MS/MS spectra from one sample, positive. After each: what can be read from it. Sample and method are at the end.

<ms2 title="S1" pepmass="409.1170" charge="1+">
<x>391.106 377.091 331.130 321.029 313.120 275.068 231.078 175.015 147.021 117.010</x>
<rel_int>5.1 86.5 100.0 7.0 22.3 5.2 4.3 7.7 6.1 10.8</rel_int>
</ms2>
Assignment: Likely metal adduct ion. RT 245 s.

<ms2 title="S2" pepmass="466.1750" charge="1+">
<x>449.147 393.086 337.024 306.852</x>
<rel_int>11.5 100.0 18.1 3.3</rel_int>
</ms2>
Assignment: No confident formula. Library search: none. RT 182 s.

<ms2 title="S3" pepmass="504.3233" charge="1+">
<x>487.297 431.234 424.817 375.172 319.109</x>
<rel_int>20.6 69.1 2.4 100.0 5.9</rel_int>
<ion>"C29H44O4P+ loss of NH3" "C25H36O4P+ loss of C4H11N" "" "C21H28O4P+ loss of C8H19N" "C17H20O4P+ loss of C12H27N"</ion>
</ms2>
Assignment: Ion formula probably C29H47NO4P+. RT 285 s.
Ranked candidates for C29H43O4P [M+NH4]+: CC(C)(C)c1cc2c(c(C(C)(C)C)c1)OP(=O)(O)Oc1c(cc(C(C)(C)C)cc1C(C)(C)C)C2 (0.47); something else (0.53)

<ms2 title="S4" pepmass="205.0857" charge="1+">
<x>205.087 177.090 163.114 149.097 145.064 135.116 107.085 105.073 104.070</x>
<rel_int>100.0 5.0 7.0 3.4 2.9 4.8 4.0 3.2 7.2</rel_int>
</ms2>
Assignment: Ion formula probably C12H13O3+. A better scan would help confirm this. RT 216 s.

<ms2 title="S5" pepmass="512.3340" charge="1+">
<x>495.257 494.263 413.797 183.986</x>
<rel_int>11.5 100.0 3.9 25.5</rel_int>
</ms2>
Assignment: Composition C24H51NO8P+; not identified further. A better scan would help confirm this. Much of the strong signal is not assigned to this ion. RT 224 s.

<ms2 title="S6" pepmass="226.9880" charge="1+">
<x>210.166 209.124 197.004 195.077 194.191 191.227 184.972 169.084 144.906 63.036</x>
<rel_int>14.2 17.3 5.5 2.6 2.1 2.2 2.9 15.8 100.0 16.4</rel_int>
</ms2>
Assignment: Likely inorganic or metal-containing ion. A better scan would help confirm this. RT 165 s.

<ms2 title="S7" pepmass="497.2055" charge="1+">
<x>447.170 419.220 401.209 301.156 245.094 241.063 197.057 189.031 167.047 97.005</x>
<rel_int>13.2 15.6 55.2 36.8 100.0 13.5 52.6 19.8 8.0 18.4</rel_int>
<ion>"C20H33O7P2+ loss of CH6O2" "" "C20H34O6P+ loss of CH5O3P" "C15H26O4P+ loss of C6H13O5P" "C11H18O4P+" "C11H14O4P+" "C6H14O5P+" "C7H10O4P+" "C5H12O4P+" "CH6O3P+"</ion>
</ms2>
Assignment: Ion formula probably C21H39O9P2+. RT 260 s.

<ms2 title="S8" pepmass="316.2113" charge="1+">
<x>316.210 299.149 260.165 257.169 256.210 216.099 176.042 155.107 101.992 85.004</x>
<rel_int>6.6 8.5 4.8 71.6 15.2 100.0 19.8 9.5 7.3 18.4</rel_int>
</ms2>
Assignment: Ion formula probably C16H30NO5+. RT 191 s.

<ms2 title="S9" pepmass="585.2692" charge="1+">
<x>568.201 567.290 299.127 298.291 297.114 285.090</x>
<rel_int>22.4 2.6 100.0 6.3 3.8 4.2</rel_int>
<ion>"" "" "C18H19O4+" "" "" ""</ion>
</ms2>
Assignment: Ion formula probably C33H37N4O6+. A better scan would help confirm this. RT 144 s.

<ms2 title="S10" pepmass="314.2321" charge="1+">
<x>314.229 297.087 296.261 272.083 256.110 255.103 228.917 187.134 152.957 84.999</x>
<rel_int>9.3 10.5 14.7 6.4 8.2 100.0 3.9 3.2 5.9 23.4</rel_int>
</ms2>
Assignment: Composition C17H32NO4+; not identified further. A better scan would help confirm this. Much of the strong signal is not assigned to this ion. RT 196 s.

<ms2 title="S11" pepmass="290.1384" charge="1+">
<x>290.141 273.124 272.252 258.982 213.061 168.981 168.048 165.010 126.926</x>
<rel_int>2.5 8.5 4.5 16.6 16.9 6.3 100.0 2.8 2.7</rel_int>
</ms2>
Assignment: Composition C16H20NO4+; not identified further. A better scan would help confirm this. Much of the strong signal is not assigned to this ion. RT 146 s.

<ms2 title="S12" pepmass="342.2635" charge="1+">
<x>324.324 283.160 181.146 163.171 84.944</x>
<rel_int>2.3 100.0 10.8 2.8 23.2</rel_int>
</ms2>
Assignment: Ion formula probably C19H36NO4+. A better scan would help confirm this. Much of the strong signal is not assigned to this ion. RT 232 s.

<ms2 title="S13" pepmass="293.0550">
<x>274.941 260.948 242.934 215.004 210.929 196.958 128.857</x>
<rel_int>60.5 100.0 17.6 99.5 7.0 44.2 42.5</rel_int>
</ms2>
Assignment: Likely inorganic or metal-containing ion. RT 161 s.

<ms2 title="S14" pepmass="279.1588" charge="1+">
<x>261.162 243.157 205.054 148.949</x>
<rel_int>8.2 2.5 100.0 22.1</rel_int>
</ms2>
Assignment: Composition C16H23O4+; not identified further. A better scan would help confirm this. Much of the strong signal is not assigned to this ion. RT 222 s.

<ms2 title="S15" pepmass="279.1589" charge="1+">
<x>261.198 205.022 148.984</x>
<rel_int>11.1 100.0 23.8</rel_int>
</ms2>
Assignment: Composition C16H23O4+; not identified further. A better scan would help confirm this. Much of the strong signal is not assigned to this ion. RT 182 s.

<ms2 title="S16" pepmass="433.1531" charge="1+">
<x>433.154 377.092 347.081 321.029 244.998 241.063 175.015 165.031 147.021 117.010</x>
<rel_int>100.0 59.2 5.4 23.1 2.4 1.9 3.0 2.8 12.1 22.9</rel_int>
<ion>"C19H31O7P2+ (precursor)" "C15H23O7P2+ loss of C4H8" "C14H21O6P2+ loss of C5H10O" "C11H15O7P2+ loss of C8H16" "C5H11O7P2+ loss of C14H20" "" "C6H8O4P+" "C5H10O4P+" "C5H8O3P+" ""</ion>
</ms2>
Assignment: Ion formula probably C19H31O7P2+. RT 265 s.
Ranked candidates for C19H30O7P2 [M+H]+: CC(C)(C)c1ccc(OP2(=O)OCC3(COP(=O)(O)C3)CO2)c(C(C)(C)C)c1 (in silico) (0.16); something else (0.84)

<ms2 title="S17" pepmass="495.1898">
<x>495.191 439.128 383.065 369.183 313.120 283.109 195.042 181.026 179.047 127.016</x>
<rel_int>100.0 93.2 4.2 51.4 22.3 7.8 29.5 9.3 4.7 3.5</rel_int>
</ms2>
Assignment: Losses from the precursor: C4H8 to 439.128. Ranked ion formulas (unconfirmed): C21H37O9P2+ (score 0.87, explains 100%). Top candidate: [M+H]+ of C21H36O9P2. Under C21H37O9P2+: fragment formulas: 439.128 C17H29O9P2+, 383.065 C13H21O9P2+, 369.183 C19H30O5P+, 313.120 C15H22O5P+, 283.109 C14H20O4P+, 195.042 C6H12O5P+, 181.026 C5H10O5P+, 179.047 C6H12O4P+. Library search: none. RT 263 s.

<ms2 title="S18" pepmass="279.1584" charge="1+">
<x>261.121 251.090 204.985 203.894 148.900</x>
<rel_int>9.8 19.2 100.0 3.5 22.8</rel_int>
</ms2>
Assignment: Ion formula probably C16H23O4+. Much of the strong signal is not assigned to this ion. RT 277 s.

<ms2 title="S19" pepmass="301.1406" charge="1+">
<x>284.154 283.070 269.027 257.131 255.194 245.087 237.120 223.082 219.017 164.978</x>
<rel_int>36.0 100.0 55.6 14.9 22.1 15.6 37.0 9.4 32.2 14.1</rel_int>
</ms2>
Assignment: Ion formula probably C16H22NaO4+. A better scan would help confirm this. Much of the strong signal is not assigned to this ion. RT 157 s.

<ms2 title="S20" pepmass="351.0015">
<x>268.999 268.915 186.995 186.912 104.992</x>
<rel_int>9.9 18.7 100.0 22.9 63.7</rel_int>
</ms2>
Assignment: Probably not a sample metabolite as such: salt cluster ion, C8H12O8Na5+. RT 163 s.

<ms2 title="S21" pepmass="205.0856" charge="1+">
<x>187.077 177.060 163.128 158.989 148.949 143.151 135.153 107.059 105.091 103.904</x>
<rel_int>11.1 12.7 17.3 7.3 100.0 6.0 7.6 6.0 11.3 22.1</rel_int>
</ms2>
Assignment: Ion formula probably C12H13O3+. A better scan would help confirm this. Much of the strong signal is not assigned to this ion. RT 284 s.

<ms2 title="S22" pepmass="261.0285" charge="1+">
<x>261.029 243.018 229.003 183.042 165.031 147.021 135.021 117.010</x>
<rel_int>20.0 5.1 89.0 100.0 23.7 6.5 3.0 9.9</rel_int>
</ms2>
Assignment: Likely metal adduct ion. RT 139 s.

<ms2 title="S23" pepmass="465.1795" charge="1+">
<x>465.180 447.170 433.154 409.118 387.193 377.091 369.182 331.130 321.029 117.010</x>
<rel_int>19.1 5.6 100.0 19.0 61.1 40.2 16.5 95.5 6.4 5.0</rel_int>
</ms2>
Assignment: Losses from the precursor: CH4O to 433.154, C4H8 to 409.118. Ranked ion formulas (unconfirmed): C20H35O8P2+ (score 0.81, explains 100%). Top candidate: [M+H]+ of C20H34O8P2. Under C20H35O8P2+: peaks explained: 447.170 C20H33O7P2+, 433.154 C19H31O7P2+, 409.118 C16H27O8P2+, 377.091 C15H23O7P2+, 369.182 C19H30O5P+, 321.029 C11H15O7P2+. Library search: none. RT 229 s.

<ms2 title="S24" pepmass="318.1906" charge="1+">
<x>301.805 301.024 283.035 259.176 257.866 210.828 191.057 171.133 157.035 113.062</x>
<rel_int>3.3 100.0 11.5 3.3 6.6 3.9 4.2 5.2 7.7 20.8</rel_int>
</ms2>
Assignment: Composition C15H28NO6+; not identified further. A better scan would help confirm this. Much of the strong signal is not assigned to this ion. RT 233 s.

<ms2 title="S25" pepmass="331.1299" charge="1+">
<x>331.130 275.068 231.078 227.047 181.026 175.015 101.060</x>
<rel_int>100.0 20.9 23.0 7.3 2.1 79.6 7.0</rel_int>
<ion>"C15H24O6P+ (precursor)" "C11H16O6P+ loss of C4H8" "C10H16O4P+ loss of C5H8O2" "C10H12O4P+ loss of C5H12O2" "" "C6H8O4P+ loss of C9H16O2" "C5H9O2+"</ion>
</ms2>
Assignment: Ion formula probably C15H24O6P+. RT 262 s.
Ranked candidates for C15H23O6P [M+H]+: CCCCOP(=O)(OCC1(CO)COC1)Oc1ccccc1 (in silico) (0.15); something else (0.85)

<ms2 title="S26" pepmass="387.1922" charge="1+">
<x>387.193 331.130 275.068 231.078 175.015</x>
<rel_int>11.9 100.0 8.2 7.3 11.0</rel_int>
<ion>"C22H23N6O+ (precursor)" "C18H15N6O+ loss of C4H8" "" "" ""</ion>
</ms2>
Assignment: Ion formula probably C22H23N6O+. May be an in-source fragment. RT 277 s.

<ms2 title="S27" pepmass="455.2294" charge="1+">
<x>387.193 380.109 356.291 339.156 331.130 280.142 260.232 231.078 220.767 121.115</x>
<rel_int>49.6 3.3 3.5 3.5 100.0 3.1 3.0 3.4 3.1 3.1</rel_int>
<ion>"C22H23N6O+ loss of C3H4N2" "" "" "" "C18H15N6O+ loss of C7H12N2" "" "" "" "" ""</ion>
</ms2>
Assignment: C25H27N8O+; most likely C25H26N8O as [M+H]+. No structure assigned. A better scan would help confirm this. RT 276 s.

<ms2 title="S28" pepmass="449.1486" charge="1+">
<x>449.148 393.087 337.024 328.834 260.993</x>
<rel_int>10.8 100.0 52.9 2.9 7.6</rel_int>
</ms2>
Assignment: Losses from the precursor: C4H8 to 393.087. Ranked ion formulas (unconfirmed): C19H31O8P2+ (score 0.18, explains 93%). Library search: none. RT 180 s.

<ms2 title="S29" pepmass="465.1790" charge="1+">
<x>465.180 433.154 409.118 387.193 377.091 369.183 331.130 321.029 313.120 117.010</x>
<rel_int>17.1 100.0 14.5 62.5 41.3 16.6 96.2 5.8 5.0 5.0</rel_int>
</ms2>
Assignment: Losses from the precursor: CH4O to 433.154, C4H8 to 409.118. Ranked ion formulas (unconfirmed): C20H35O8P2+ (score 0.81, explains 100%). Top candidate: [M+H]+ of C20H34O8P2. Under C20H35O8P2+: fragments: 433.154 C19H31O7P2+, 409.118 C16H27O8P2+, 377.091 C15H23O7P2+, 369.183 C19H30O5P+, 321.029 C11H15O7P2+, 313.120 C15H22O5P+. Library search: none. RT 268 s.

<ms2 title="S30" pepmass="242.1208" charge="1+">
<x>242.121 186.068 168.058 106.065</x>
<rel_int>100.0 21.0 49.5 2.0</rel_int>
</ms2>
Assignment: Ion formula probably C12H20NO2S+. A better scan would help confirm this. RT 208 s.

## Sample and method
Acquired on: LTQ Velos ETD
Sample: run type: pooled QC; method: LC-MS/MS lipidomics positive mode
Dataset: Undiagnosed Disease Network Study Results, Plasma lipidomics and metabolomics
